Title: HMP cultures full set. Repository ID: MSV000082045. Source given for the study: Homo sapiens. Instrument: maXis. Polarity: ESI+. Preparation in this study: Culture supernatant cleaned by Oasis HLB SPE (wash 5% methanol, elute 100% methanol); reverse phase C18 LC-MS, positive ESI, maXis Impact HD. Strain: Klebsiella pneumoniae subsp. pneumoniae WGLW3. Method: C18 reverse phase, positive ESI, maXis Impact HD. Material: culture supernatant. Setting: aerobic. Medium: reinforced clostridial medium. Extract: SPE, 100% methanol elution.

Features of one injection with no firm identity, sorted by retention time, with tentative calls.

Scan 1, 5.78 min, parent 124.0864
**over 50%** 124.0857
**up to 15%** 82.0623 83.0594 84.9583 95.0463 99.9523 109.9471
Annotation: Tentative composition C6H10N3+.

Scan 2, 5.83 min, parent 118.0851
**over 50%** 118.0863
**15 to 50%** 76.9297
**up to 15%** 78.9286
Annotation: Tentative composition C5H12NO2+.

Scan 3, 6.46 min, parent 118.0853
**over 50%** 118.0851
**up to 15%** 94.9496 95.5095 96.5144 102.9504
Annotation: Tentative composition C5H12NO2+. This scan alone may not settle the call.

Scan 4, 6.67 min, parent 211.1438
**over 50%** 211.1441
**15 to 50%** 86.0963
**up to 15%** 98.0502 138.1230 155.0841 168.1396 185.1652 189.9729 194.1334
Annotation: Ion C11H19N2O2+, likely [M+H]+ of C11H18N2O2; structure open.

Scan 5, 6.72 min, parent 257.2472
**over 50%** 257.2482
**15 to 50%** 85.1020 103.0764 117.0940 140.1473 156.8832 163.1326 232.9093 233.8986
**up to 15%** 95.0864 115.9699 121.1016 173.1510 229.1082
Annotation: Tentative composition C16H33O2+.

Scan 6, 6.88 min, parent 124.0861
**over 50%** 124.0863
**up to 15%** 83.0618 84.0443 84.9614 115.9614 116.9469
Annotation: Tentative composition C6H10N3+. This scan alone may not settle the call.

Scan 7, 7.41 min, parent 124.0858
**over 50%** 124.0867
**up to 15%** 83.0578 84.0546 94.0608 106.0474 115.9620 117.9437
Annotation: Tentative composition C6H10N3+. This scan alone may not settle the call.

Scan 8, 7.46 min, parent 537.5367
**over 50%** 282.2791 [C18H36NO+] 299.3038 [C18H39N2O+]
**15 to 50%** 281.2937 [C18H37N2+] 283.2833 300.3097 537.5361 [C34H69N2O2+ (precursor)]
**up to 15%** 267.1182 301.3055 302.8204 310.3073 315.1489 328.3399 355.0803 449.8478
Annotation: [M+H]+ of C34H68N2O2; a weak lead is N-[2-(hexadecanoylamino)ethyl]hexadecanamide, CCCCCCCCCCCCCCCC(=O)NCCNC(=O)CCCCCCCCCCCCCCC or something close to it.
Possible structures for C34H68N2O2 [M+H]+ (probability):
N-[2-(hexadecanoylamino)ethyl]hexadecanamide, CCCCCCCCCCCCCCCC(=O)NCCNC(=O)CCCCCCCCCCCCCCC (67%)
not listed (33%)

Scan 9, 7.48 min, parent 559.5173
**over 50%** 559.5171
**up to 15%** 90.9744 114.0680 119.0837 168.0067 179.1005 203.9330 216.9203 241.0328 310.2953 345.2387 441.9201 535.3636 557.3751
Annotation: The ion is C34H68N2NaO2+. This ion alone may not settle the call.

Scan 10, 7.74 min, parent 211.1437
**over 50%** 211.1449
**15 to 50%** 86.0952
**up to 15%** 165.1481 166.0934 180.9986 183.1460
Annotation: Ion C11H19N2O2+, likely [M+H]+ of C11H18N2O2; structure open.

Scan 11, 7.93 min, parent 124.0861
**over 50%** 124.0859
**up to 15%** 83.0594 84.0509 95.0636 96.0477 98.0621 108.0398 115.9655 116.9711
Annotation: The ion is C6H10N3+. This scan alone may not settle the call.

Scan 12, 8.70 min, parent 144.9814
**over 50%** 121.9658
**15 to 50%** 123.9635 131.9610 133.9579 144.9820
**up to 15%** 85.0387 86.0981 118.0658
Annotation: Likely inorganic or metal-containing ion.

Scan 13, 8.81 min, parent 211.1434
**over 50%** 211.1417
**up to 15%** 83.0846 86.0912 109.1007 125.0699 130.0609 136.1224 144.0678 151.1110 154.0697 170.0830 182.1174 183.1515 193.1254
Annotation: The ion is C11H19N2O2+. This scan alone may not settle the call.

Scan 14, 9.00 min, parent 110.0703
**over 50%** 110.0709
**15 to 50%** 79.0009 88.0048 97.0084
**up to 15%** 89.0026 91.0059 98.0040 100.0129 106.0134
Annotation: Ion C5H8N3+, likely [M+H]+ of C5H7N3; structure open.

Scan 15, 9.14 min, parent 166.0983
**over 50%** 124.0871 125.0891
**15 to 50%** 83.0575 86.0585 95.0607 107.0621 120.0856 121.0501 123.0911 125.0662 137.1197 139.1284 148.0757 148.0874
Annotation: The ion is C8H12N3O+. This scan alone may not settle the call.

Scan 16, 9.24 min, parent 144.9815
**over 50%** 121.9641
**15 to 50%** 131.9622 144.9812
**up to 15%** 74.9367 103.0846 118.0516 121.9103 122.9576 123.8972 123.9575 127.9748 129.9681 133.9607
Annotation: Likely inorganic or metal-containing ion.

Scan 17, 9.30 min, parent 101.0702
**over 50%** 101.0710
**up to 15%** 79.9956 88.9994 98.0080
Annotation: Tentative composition C4H9N2O+. This scan alone may not settle the call.

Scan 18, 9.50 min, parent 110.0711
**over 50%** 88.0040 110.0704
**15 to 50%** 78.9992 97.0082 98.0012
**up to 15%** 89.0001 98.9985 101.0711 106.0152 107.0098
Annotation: The ion is C5H8N3+. This scan alone may not settle the call.

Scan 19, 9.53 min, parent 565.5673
**over 50%** 282.2794 [C18H36NO+] 310.3099 [C20H40NO+] 327.3370 [C20H43N2O+] 565.5659 [C36H73N2O2+ (precursor)]
**15 to 50%** 281.2947 [C18H37N2+] 299.3044 [C18H39N2O+] 300.3067 309.3260 [C20H41N2+] 311.3138
**up to 15%** 283.2836 299.3635 301.3189 328.3408 547.5604
Annotation: Likely N-[2-(hexadecanoylamino)ethyl]octadecanamide, CCCCCCCCCCCCCCCCCC(=O)NCCNC(=O)CCCCCCCCCCCCCCC or a close isomer (C36H72N2O2, [M+H]+). Class: Fatty Acyls.
Possible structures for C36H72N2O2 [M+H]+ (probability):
N-[2-(hexadecanoylamino)ethyl]octadecanamide, CCCCCCCCCCCCCCCCCC(=O)NCCNC(=O)CCCCCCCCCCCCCCC (73%)
not listed (27%)

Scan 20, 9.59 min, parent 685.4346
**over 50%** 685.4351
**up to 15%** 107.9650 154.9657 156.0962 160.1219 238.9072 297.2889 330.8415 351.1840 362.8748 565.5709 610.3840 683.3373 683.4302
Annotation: Tentative composition C42H63NaO4P+. This scan alone may not settle the call.

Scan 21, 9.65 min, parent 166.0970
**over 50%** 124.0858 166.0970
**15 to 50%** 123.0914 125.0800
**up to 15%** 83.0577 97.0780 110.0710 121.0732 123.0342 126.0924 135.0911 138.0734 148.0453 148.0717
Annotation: The ion is C8H12N3O+. This scan alone may not settle the call.

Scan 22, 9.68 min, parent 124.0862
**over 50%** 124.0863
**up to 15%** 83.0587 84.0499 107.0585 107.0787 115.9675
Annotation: Tentative composition C6H10N3+. This scan alone may not settle the call.

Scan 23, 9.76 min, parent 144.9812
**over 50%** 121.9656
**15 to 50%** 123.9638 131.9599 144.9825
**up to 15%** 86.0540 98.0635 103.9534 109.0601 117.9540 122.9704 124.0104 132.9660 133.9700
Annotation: Likely inorganic or metal-containing ion.

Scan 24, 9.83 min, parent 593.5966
**over 50%** 310.3092 [C20H40NO+]
**15 to 50%** 309.3248 [C20H41N2+] 311.3149 327.3337 [C20H43N2O+] 593.5999 [C38H77N2O2+ (precursor)]
**up to 15%** 83.0853 95.0818 226.9488 281.2820 312.3137 328.3411 506.1213 575.6098 590.9558
Annotation: Likely CCCCCCCCCCCCCCCCCC(=O)NCCNC(=O)CCCCCCCCCCCCCCCCC or a close isomer (C38H76N2O2, [M+H]+). Class: Fatty Acyls.
Possible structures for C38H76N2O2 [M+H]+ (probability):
CCCCCCCCCCCCCCCCCC(=O)NCCNC(=O)CCCCCCCCCCCCCCCCC (73%)
not listed (27%)

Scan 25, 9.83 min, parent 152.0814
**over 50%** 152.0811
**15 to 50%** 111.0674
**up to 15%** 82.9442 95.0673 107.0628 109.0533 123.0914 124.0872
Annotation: Tentative composition C7H10N3O+.

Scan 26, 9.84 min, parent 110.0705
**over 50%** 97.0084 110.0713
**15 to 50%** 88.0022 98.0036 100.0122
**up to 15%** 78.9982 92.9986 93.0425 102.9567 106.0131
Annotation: The ion is C5H8N3+. This scan alone may not settle the call.

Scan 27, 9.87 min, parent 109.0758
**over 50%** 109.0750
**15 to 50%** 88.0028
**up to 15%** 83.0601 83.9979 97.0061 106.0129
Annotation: The ion is C6H9N2+. This scan alone may not settle the call.

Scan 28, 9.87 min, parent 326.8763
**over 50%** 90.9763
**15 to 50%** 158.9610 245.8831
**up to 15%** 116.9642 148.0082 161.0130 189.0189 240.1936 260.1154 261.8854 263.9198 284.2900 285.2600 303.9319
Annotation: Likely salt cluster ion: C2H4O4Cl2F3Na3K+. This scan alone may not settle the call.

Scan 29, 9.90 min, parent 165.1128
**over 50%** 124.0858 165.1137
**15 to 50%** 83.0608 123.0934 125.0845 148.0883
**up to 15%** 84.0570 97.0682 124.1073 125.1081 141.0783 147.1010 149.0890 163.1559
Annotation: Tentative composition C8H13N4+.
